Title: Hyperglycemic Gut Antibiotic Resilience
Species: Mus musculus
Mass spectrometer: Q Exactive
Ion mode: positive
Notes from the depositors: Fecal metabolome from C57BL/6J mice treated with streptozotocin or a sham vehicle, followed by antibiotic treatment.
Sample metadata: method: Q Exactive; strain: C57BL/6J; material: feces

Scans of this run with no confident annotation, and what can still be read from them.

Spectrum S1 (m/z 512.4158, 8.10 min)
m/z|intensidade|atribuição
57.0701|37|C4H9+
71.0855|29|C5H11+
73.0648|8|C4H9O+
85.1011|19|C6H13+
87.0440|3|
89.0597|100|C4H9O2+
97.1013|5|C7H13+
99.1168|3|
117.0910|3|
133.0859|44|C6H13O3+
169.1950|4|
177.1122|17|C8H17O4+
221.1382|3|
239.1492|3|
257.2473|8|C16H33O2+
301.2732|6|
327.2014|12|C14H31O8+
495.3893|20|C26H55O8+ loss of NH3
Call: Tentatively Dodecylheptaglycol, CCCCCCCCCCCCOCCOCCOCCOCCOCCOCCOCCO or a related isomer (C26H54O8, [M+NH4]+). Class: Organooxygen compounds. Confidence 0.53.
Candidates for C26H54O8 [M+NH4]+, with the chance of each: 0.53 Dodecylheptaglycol, CCCCCCCCCCCCOCCOCCOCCOCCOCCOCCOCCO; 0.47 something else

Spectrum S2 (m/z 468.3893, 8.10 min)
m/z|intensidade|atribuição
57.0701|40|C4H9+
71.0855|24|C5H11+
73.0648|5|C4H9O+
85.1012|18|C6H13+
89.0597|100|
91.0543|11|C7H7+
92.0576|4|
97.1011|4|
107.0703|4|
133.0859|43|
133.1012|23|C10H13+
134.1044|12|
169.1951|4|
177.1122|16|
257.2478|9|C16H33O2+
283.1754|19|C12H27O7+
301.2736|3|
451.3625|32|C24H51O7+ loss of NH3
Call: Tentatively Hexaethylene glycol monododecyl ether, CCCCCCCCCCCCOCCOCCOCCOCCOCCOCCO or a related isomer (C24H50O7, [M+NH4]+). Class: Organooxygen compounds. Confidence 0.56.
Candidates for C24H50O7 [M+NH4]+, with the chance of each: 0.56 Hexaethylene glycol monododecyl ether, CCCCCCCCCCCCOCCOCCOCCOCCOCCOCCO; 0.44 something else

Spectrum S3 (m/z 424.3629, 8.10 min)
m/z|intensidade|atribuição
55.0544|3|
57.0701|38|C4H9+
71.0855|28|C5H11+
73.0648|5|C4H9O+
85.1011|19|C6H13+
87.0439|3|
89.0596|100|
97.1018|3|
99.1168|3|
107.0704|3|
133.0859|45|
151.0965|3|
169.1954|3|
177.1120|14|
195.1231|3|
239.1488|26|C10H23O6+
257.2473|8|
407.3358|39|C22H47O6+ loss of NH3
Call: Likely Laureth-5, CCCCCCCCCCCCOCCOCCOCCOCCOCCO or a close isomer (C22H46O6, [M+NH4]+). Class: Organooxygen compounds. Confidence 0.74.
Candidates for C22H46O6 [M+NH4]+, with the chance of each: 0.74 Laureth-5, CCCCCCCCCCCCOCCOCCOCCOCCOCCO; 0.26 something else

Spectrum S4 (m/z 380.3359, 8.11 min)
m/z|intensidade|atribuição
52.9920|3|
57.0702|41|C4H9+
71.0855|32|C5H11+
85.1011|15|C6H13+
89.0597|100|
97.1011|4|
99.1165|4|
107.0703|6|C4H11O3+
119.0803|3|
133.0860|29|
151.0966|6|C6H15O4+
169.1946|3|
177.1127|7|
195.1232|40|C8H19O5+
209.0424|4|
262.9506|4|
324.7834|4|
363.3094|58|C20H43O5+ loss of NH3
Call: Likely 3,6,9,12-Tetraoxatetracosan-1-ol, CCCCCCCCCCCCOCCOCCOCCOCCO or a close isomer (C20H42O5, [M+NH4]+). Class: Organooxygen compounds. Confidence 0.79.
Candidates for C20H42O5 [M+NH4]+, with the chance of each: 0.79 3,6,9,12-Tetraoxatetracosan-1-ol, CCCCCCCCCCCCOCCOCCOCCOCCO; 0.05 2-[2-[2-[2-(5-methylundecoxy)ethoxy]ethoxy]ethoxy]ethanol, CCCCCCC(C)CCCCOCCOCCOCCOCCO; 0.16 something else

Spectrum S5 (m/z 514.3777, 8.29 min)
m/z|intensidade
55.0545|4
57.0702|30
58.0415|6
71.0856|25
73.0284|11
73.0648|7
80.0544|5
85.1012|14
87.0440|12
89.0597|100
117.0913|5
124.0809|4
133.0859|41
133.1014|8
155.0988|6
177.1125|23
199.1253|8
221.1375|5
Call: Small ions: 133.1014 C10H13+, 133.0859 C6H13O3+, 89.0597 C4H9O2+, 87.0440 C4H7O2+, 85.1012 C6H13+, 73.0648 C4H9O+, 73.0284 C3H5O2+, 71.0856 C5H11+, 57.0702 C4H9+. Possible markers: 133.0859 (polyethylene glycol unit), 89.0597 (polyethylene glycol unit). Formula: undetermined. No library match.

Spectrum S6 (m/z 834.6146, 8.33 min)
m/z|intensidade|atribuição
57.0701|41|C4H9+
71.0855|31|C5H11+
73.0648|14|C4H9O+
85.1012|18|C6H13+
87.0440|15|C4H7O2+
89.0597|100|C4H9O2+
117.0914|10|C6H13O2+
133.0860|46|C6H13O3+
161.1174|5|C8H17O3+
177.1119|28|C8H17O4+
221.1376|6|C10H21O5+
227.2371|5|C15H31O+
271.2623|9|C17H35O2+
315.2894|5|C19H39O3+
558.7088|4|
591.2804|5|
722.0111|5|
834.6151|14|precursor
Call: C41H88NO15+; most likely C41H84O15 as [M+NH4]+. No structure assigned. Confidence 0.81.
Candidates for C41H84O15 [M+NH4]+, with the chance of each: 0.28 CCCCCCCCCCCCCOCCOCCOCCOCCOCCOCCOCCOCCOCCOCCOCCOCCOCCOCCO; 0.06 CC(C)CCCCCCCCCCOCCOCCOCCOCCOCCOCCOCCOCCOCCOCCOCCOCCOCCOCCO; 0.66 something else

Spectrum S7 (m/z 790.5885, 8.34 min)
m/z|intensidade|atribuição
57.0701|38|C4H9+
71.0855|26|C5H11+
73.0648|13|C4H9O+
85.1011|15|C6H13+
87.0440|12|C4H7O2+
89.0597|100|C4H9O2+
117.0910|9|C6H13O2+
131.0706|4|C6H11O3+
133.0859|53|C6H13O3+
177.1122|26|C8H17O4+
189.0580|4|
221.1393|6|C10H21O5+
271.2642|7|C17H35O2+
315.2886|5|C19H39O3+
381.7608|4|
678.5598|4|
773.5642|5|C39H81O14+ loss of NH3
790.5855|11|precursor
Call: C39H84NO14+; most likely C39H80O14 as [M+NH4]+. No structure assigned. Confidence 0.88.
Candidates for C39H80O14 [M+NH4]+, with the chance of each: 0.26 CCCCCCCCCCCCCOCCOCCOCCOCCOCCOCCOCCOCCOCCOCCOCCOCCOCCO; 0.05 CC(C)CCCCCCCCCCOCCOCCOCCOCCOCCOCCOCCOCCOCCOCCOCCOCCOCCO; 0.69 something else

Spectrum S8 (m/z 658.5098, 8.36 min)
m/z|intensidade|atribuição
57.0701|38|C4H9+
69.0699|4|C5H9+
71.0855|28|C5H11+
73.0648|8|C4H9O+
85.1012|20|C6H13+
87.0439|7|C4H7O2+
89.0597|100|C4H9O2+
97.1011|4|C7H13+
117.0912|7|C6H13O2+
133.0859|47|C6H13O3+
177.1121|20|C8H17O4+
183.2105|4|C13H27+
221.1380|5|C10H21O5+
227.2372|3|
271.2626|7|C17H35O2+
315.2883|5|C19H39O3+
641.4807|9|C33H69O11+ loss of NH3
658.5038|9|precursor
Call: Tentatively C13-Alcohol-10-ethoxylate, CCCCCCCCCCCCCOCCOCCOCCOCCOCCOCCOCCOCCOCCOCCO or a related isomer (C33H68O11, [M+NH4]+). Class: Organooxygen compounds. Confidence 0.53.
Candidates for C33H68O11 [M+NH4]+, with the chance of each: 0.38 C13-Alcohol-10-ethoxylate, CCCCCCCCCCCCCOCCOCCOCCOCCOCCOCCOCCOCCOCCOCCO; 0.04 CC(C)CCCCCCCCCCOCCOCCOCCOCCOCCOCCOCCOCCOCCOCCO; 0.58 something else

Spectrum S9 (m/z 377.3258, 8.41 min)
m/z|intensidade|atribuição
57.0701|35|C4H9+
71.0856|29|C5H11+
72.0503|7|
85.1011|11|C6H13+
89.0597|100|
100.8867|7|
100.9715|8|
133.0859|27|
195.1223|25|C8H19O5+
260.1255|7|
317.9860|9|
377.3263|11|precursor
Call: Tentatively 2-[2-[2-(2-tridecoxyethoxy)ethoxy]ethoxy]ethanol, CCCCCCCCCCCCCOCCOCCOCCOCCO or a related isomer (C21H44O5, [M+H]+). Class: Organooxygen compounds. Confidence 0.57.
Candidates for C21H44O5 [M+H]+, with the chance of each: 0.57 2-[2-[2-(2-tridecoxyethoxy)ethoxy]ethoxy]ethanol, CCCCCCCCCCCCCOCCOCCOCCOCCO; 0.43 something else

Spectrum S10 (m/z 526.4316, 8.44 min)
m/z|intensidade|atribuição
55.0545|3|
57.0701|34|C4H9+
71.0855|27|C5H11+
73.0648|6|C4H9O+
85.1012|21|C6H13+
87.0441|3|
89.0597|100|
133.0859|51|
177.1122|19|
183.2109|3|
221.1375|4|
271.2636|9|C17H35O2+
283.1752|4|C12H27O7+
283.2625|4|
315.2883|4|
327.2008|15|C14H31O8+
509.4038|22|C27H57O8+ loss of NH3
526.4293|4|precursor
Call: Tentatively CCCCCCCCCCCCCOCCOCCOCCOCCOCCOCCOCCO or a related isomer (C27H56O8, [M+NH4]+). Confidence 0.68.
Candidates for C27H56O8 [M+NH4]+, with the chance of each: 0.68 CCCCCCCCCCCCCOCCOCCOCCOCCOCCOCCOCCO; 0.04 CC(C)CCCCCCCCCCOCCOCCOCCOCCOCCOCCOCCO; 0.28 something else

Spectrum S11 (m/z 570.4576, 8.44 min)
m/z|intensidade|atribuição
55.0545|4|
57.0701|35|C4H9+
69.0699|4|C5H9+
71.0856|29|C5H11+
73.0648|9|C4H9O+
83.0854|5|C6H11+
85.1012|17|C6H13+
89.0597|100|C4H9O2+
117.0912|5|C6H13O2+
133.0859|41|C6H13O3+
177.1120|20|C8H17O4+
183.2109|4|
221.1378|5|C10H21O5+
271.2625|8|C17H35O2+
315.2895|7|
371.2293|8|C16H35O9+
553.4304|17|C29H61O9+ loss of NH3
570.4581|6|precursor
Call: Tentatively CCCCCCCCCCCCCOCCOCCOCCOCCOCCOCCOCCOCCO or a related isomer (C29H60O9, [M+NH4]+). Class: Organooxygen compounds. Confidence 0.52.
Candidates for C29H60O9 [M+NH4]+, with the chance of each: 0.41 CCCCCCCCCCCCCOCCOCCOCCOCCOCCOCCOCCOCCO; 0.10 CC(C)CCCCCCCCCCOCCOCCOCCOCCOCCOCCOCCOCCO; 0.49 something else

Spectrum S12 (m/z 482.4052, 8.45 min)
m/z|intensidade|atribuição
57.0701|33|C4H9+
69.0701|3|
71.0855|28|C5H11+
73.0648|5|C4H9O+
85.1012|19|C6H13+
87.0442|4|
89.0597|100|
99.1168|3|
111.1169|4|
133.0859|38|
177.1118|18|
183.2106|3|
227.2360|3|
239.1498|3|
271.2630|8|
283.1752|26|C12H27O7+
315.2889|4|
465.3786|36|C25H53O7+ loss of NH3
Call: C25H56NO7+; most likely C25H52O7 as [M+NH4]+. No structure assigned. This scan alone may not settle the call. Confidence 0.85.
Candidates for C25H52O7 [M+NH4]+, with the chance of each: 0.26 CCCCCCCCCCCCCOCCOCCOCCOCCOCCOCCO; 0.08 CC(C)CCCCCCCCCCOCCOCCOCCOCCOCCOCCO; 0.66 something else

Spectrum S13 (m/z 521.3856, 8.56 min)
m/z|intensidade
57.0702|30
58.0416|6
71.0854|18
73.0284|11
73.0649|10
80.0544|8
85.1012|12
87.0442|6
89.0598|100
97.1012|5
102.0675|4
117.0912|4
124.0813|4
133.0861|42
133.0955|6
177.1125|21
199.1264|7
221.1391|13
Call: Small ions: 133.0861 C6H13O3+, 97.1012 C7H13+, 89.0598 C4H9O2+, 87.0442 C4H7O2+, 85.1012 C6H13+, 73.0649 C4H9O+, 73.0284 C3H5O2+, 71.0854 C5H11+, 57.0702 C4H9+. Possible markers: 133.0861 (polyethylene glycol unit), 89.0598 (polyethylene glycol unit). Formula: undetermined. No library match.

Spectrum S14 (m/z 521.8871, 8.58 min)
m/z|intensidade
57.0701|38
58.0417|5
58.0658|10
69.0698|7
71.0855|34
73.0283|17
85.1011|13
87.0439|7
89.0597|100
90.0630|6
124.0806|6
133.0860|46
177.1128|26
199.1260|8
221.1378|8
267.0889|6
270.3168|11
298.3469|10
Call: Small ions: 133.0860 C6H13O3+, 89.0597 C4H9O2+, 87.0439 C4H7O2+, 85.1011 C6H13+, 73.0283 C3H5O2+, 71.0855 C5H11+, 69.0698 C5H9+, 58.0658 C3H8N+, 57.0701 C4H9+. Possible markers: 133.0860 (polyethylene glycol unit), 89.0597 (polyethylene glycol unit). Formula: undetermined. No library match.

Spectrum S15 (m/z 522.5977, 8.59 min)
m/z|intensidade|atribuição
57.0701|10|C4H9+
58.0659|6|C3H8N+
71.0855|7|C5H11+
85.1011|2|C6H13+
89.0596|11|
128.1286|2|
133.0858|6|
241.9188|2|
243.8904|2|
270.3151|7|C18H40N+
270.8176|2|
298.3476|6|C20H44N+
310.2154|2|
319.7092|2|
502.9374|2|
522.5972|100|precursor
Call: Composition C36H76N+; not identified further. Confidence 0.92.

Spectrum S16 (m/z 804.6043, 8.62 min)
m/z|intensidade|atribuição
57.0701|45|C4H9+
63.9249|6|
66.0664|4|
71.0855|41|C5H11+
73.0648|10|C4H9O+
85.1011|18|C6H13+
87.0439|19|C4H7O2+
89.0597|100|C4H9O2+
97.1011|5|C7H13+
117.0908|9|C6H13O2+
131.0702|10|C6H11O3+
133.0859|53|C6H13O3+
170.9337|6|
177.1119|26|C8H17O4+
401.9107|5|
804.6048|9|precursor
Call: Tentatively CCCCCCCCCCCCCCOCCOCCOCCOCCOCCOCCOCCOCCOCCOCCOCCOCCOCCO or a related isomer (C40H82O14, [M+NH4]+). Class: Organooxygen compounds. Confidence 0.51.
Candidates for C40H82O14 [M+NH4]+, with the chance of each: 0.51 CCCCCCCCCCCCCCOCCOCCOCCOCCOCCOCCOCCOCCOCCOCCOCCOCCOCCO; 0.49 something else

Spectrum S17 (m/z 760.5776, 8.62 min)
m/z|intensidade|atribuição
55.0545|6|C4H7+
57.0701|39|C4H9+
71.0856|30|C5H11+
73.0648|12|C4H9O+
85.1009|18|C6H13+
87.0440|14|C4H7O2+
89.0598|100|C4H9O2+
117.0912|5|C6H13O2+
133.0861|52|C6H13O3+
177.1119|18|C8H17O4+
285.2791|9|C18H37O2+
329.3049|4|C20H41O3+
419.5020|4|
537.3635|4|
547.3301|4|C24H51O13+
614.8024|5|
743.5515|7|C38H79O13+ loss of NH3
760.5811|10|precursor
Call: Tentatively CCCCCCCCCCCCCCOCCOCCOCCOCCOCCOCCOCCOCCOCCOCCOCCOCCO or a related isomer (C38H78O13, [M+NH4]+). Class: Organooxygen compounds. Confidence 0.52.
Candidates for C38H78O13 [M+NH4]+, with the chance of each: 0.52 CCCCCCCCCCCCCCOCCOCCOCCOCCOCCOCCOCCOCCOCCOCCOCCOCCO; 0.48 something else

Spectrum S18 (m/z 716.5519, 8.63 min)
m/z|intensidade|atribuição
57.0701|37|C4H9+
69.0700|5|C5H9+
71.0856|37|C5H11+
73.0648|13|C4H9O+
83.0852|5|C6H11+
85.1013|17|C6H13+
87.0440|9|C4H7O2+
89.0597|100|C4H9O2+
107.0707|5|C4H11O3+
117.0915|7|C6H13O2+
133.0861|55|C6H13O3+
177.1124|23|C8H17O4+
221.1389|8|C10H21O5+
285.2785|8|C18H37O2+
293.0201|4|
329.3052|5|C20H41O3+
503.3049|5|C22H47O12+
716.5439|7|precursor
Call: Tentatively CCCCCCCCCCCCCCOCCOCCOCCOCCOCCOCCOCCOCCOCCOCCOCCO or a related isomer (C36H74O12, [M+NH4]+). Class: Organooxygen compounds. Confidence 0.56.
Candidates for C36H74O12 [M+NH4]+, with the chance of each: 0.56 CCCCCCCCCCCCCCOCCOCCOCCOCCOCCOCCOCCOCCOCCOCCOCCO; 0.44 something else

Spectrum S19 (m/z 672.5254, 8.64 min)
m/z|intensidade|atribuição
57.0701|34|C4H9+
71.0856|26|C5H11+
73.0648|10|C4H9O+
83.0854|4|C6H11+
85.1012|16|C6H13+
87.0440|10|C4H7O2+
89.0597|100|C4H9O2+
111.1166|4|C8H15+
117.0912|6|C6H13O2+
133.0859|51|C6H13O3+
177.1122|25|C8H17O4+
197.2268|3|
221.1377|5|C10H21O5+
265.1640|4|
285.2784|10|C18H37O2+
329.3042|4|C20H41O3+
655.5010|13|C34H71O11+ loss of NH3
672.5208|8|precursor
Call: Tentatively CCCCCCCCCCCCCCOCCOCCOCCOCCOCCOCCOCCOCCOCCOCCO or a related isomer (C34H70O11, [M+NH4]+). Confidence 0.59.
Candidates for C34H70O11 [M+NH4]+, with the chance of each: 0.59 CCCCCCCCCCCCCCOCCOCCOCCOCCOCCOCCOCCOCCOCCOCCO; 0.41 something else

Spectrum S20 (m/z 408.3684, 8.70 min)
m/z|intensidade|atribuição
57.0701|38|C4H9+
71.0855|34|C5H11+
73.0651|4|
83.0856|3|
85.1012|16|C6H13+
86.9577|2|
89.0597|100|
99.1171|4|
107.0702|8|C4H11O3+
133.0860|32|
139.9453|3|
151.0973|3|
177.1122|12|
195.1228|46|C8H19O5+
240.2754|3|
278.3054|3|
285.2774|3|
391.3417|43|C22H47O5+ loss of NH3
Call: Tentatively 2-[2-[2-(2-tetradecoxyethoxy)ethoxy]ethoxy]ethanol, CCCCCCCCCCCCCCOCCOCCOCCOCCO or a related isomer (C22H46O5, [M+NH4]+). Confidence 0.69.
Candidates for C22H46O5 [M+NH4]+, with the chance of each: 0.69 2-[2-[2-(2-tetradecoxyethoxy)ethoxy]ethoxy]ethanol, CCCCCCCCCCCCCCOCCOCCOCCOCCO; 0.31 something else

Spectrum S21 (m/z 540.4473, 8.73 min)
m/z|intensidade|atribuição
57.0701|37|C4H9+
71.0856|33|C5H11+
73.0648|5|C4H9O+
83.0856|4|
85.1010|17|C6H13+
87.0439|5|C4H7O2+
89.0596|100|
97.1011|4|
117.0908|4|C6H13O2+
127.1481|3|
133.0859|50|
177.1121|18|
197.2260|5|C14H29+
221.1390|4|
285.2783|8|C18H37O2+
327.2013|16|C14H31O8+
329.3036|3|
523.4193|20|C28H59O8+ loss of NH3
Call: Tentatively CCCCCCCCCCCCCCOCCOCCOCCOCCOCCOCCOCCO or a related isomer (C28H58O8, [M+NH4]+). Class: Organooxygen compounds. Confidence 0.52.
Candidates for C28H58O8 [M+NH4]+, with the chance of each: 0.52 CCCCCCCCCCCCCCOCCOCCOCCOCCOCCOCCOCCO; 0.48 something else

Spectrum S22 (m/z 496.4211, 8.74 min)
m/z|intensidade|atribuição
55.0543|3|
57.0701|36|C4H9+
71.0855|31|C5H11+
73.0648|7|C4H9O+
83.0855|4|C6H11+
85.1012|20|C6H13+
87.0441|3|
89.0597|100|
97.1011|4|
99.1167|3|
111.1171|3|
133.0860|44|
177.1123|16|
195.1222|4|
283.1751|24|C12H27O7+
285.2810|9|
422.3011|2|
479.3948|32|C26H55O7+ loss of NH3
Call: Tentatively 3,6,9,12,15,18-Hexaoxadotriacontan-1-ol, CCCCCCCCCCCCCCOCCOCCOCCOCCOCCOCCO or a related isomer (C26H54O7, [M+NH4]+). Class: Organooxygen compounds. Confidence 0.58.
Candidates for C26H54O7 [M+NH4]+, with the chance of each: 0.58 3,6,9,12,15,18-Hexaoxadotriacontan-1-ol, CCCCCCCCCCCCCCOCCOCCOCCOCCOCCOCCO; 0.42 something else

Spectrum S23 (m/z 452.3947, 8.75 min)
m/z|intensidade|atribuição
55.0544|2|
57.0701|38|C4H9+
69.0698|4|
71.0855|33|C5H11+
73.0649|4|C4H9O+
85.1011|20|C6H13+
89.0596|100|
99.1169|4|C7H15+
125.1322|2|
133.0858|44|
151.0956|3|
169.1521|2|
177.1117|13|
239.1491|32|C10H23O6+
285.2776|5|
391.3430|3|
433.1180|3|
435.3675|29|C24H51O6+ loss of NH3
Call: Tentatively CCCCCCCCCCCCCCOCCOCCOCCOCCOCCO or a related isomer (C24H50O6, [M+NH4]+). Class: Organooxygen compounds. Confidence 0.54.
Candidates for C24H50O6 [M+NH4]+, with the chance of each: 0.54 CCCCCCCCCCCCCCOCCOCCOCCOCCOCCO; 0.46 something else

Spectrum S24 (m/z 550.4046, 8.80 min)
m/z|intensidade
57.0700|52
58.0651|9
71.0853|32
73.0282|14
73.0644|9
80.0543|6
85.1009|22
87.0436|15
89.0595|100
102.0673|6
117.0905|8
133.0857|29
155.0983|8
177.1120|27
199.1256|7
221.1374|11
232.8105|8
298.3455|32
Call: Small ions: 89.0595 C4H9O2+, 87.0436 C4H7O2+, 85.1009 C6H13+, 73.0282 C3H5O2+, 71.0853 C5H11+, 58.0651 C3H8N+, 57.0700 C4H9+. Possible markers: 89.0595 (polyethylene glycol unit). Formula: undetermined. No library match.

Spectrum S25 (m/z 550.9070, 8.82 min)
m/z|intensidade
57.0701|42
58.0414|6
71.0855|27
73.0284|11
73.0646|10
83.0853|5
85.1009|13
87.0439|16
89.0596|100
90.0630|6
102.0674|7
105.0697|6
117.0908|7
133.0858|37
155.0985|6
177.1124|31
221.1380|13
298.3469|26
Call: Small ions: 105.0697 C8H9+, 89.0596 C4H9O2+, 87.0439 C4H7O2+, 85.1009 C6H13+, 83.0853 C6H11+, 73.0284 C3H5O2+, 71.0855 C5H11+, 57.0701 C4H9+. Possible markers: 89.0596 (polyethylene glycol unit). Formula: undetermined. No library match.
